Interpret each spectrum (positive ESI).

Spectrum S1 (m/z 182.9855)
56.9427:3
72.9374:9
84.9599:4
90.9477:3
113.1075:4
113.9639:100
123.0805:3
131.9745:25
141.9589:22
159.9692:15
Reads as inorganic or metal-containing ion. Eluted at 4.4 min.

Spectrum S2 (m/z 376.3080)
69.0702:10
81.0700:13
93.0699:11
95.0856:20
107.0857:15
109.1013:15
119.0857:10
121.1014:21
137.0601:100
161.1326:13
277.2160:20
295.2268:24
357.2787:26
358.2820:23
By mass alone: 161.1326 C12H17+, 137.0601 C8H9O2+, 121.1014 C9H13+, 119.0857 C9H11+, 109.1013 C8H13+, 107.0857 C8H11+, 95.0856 C7H11+, 93.0699 C7H9+, 81.0700 C6H9+, 69.0702 C5H9+. Eluted at 4.5 min.

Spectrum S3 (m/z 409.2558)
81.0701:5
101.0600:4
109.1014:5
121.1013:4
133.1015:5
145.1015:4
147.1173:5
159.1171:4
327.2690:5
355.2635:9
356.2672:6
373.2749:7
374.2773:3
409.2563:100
Tentative composition C21H38NaO6+. This ion alone may not settle the call. Eluted at 4.5 min.

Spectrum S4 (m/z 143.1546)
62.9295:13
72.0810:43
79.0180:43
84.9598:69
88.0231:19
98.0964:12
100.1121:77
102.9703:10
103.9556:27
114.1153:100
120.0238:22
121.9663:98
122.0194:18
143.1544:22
Ion C8H19N2+, likely [M+H]+ of C8H18N2; structure open. Much of the strong signal is not assigned to this ion. Eluted at 4.6 min.

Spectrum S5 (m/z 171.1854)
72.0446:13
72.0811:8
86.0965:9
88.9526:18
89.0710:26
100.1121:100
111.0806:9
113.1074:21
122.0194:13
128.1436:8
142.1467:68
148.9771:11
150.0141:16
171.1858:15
Ion C10H23N2+, likely [M+H]+ of C10H22N2; structure open. Eluted at 4.6 min.
Peak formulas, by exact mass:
m/z 72.0811 C4H10N+ (C6H13N lost)
m/z 86.0965 C5H12N+ (C5H11N lost)
m/z 100.1121 C6H14N+ (C4H9N lost)
m/z 113.1074 C6H13N2+ (C4H10 lost)
m/z 128.1436 C8H18N+ (C2H5N lost)
m/z 171.1858 C10H23N2+ precursor

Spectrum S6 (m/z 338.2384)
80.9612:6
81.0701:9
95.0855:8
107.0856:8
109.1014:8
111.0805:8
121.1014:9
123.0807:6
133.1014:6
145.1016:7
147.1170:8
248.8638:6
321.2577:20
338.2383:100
Tentative composition C18H34NaO4+. The selected precursor is its M+1 isotope peak. Eluted at 4.7 min.

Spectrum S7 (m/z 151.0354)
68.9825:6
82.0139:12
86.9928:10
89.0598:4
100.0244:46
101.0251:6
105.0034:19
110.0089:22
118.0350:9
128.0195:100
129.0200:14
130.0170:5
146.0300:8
Probably not a sample metabolite as such: magnesium adduct ion, MgC5H7N2O2+. Eluted at 4.7 min.

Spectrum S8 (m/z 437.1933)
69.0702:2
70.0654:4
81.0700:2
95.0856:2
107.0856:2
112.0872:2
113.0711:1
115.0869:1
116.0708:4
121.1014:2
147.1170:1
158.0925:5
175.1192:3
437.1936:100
By mass alone: 158.0925 C6H12N3O2+, 147.1170 C11H15+, 121.1014 C9H13+, 116.0708 C5H10NO2+, 115.0869 C5H11N2O+, 113.0711 C5H9N2O+, 112.0872 C5H10N3+, 107.0856 C8H11+, 95.0856 C7H11+, 81.0700 C6H9+, 70.0654 C4H8N+, 69.0702 C5H9+. Possible markers: 70.0654 (proline immonium). Ranked ion formulas (unconfirmed): C22H25N6O4+, score 0.35. Eluted at 4.8 min.

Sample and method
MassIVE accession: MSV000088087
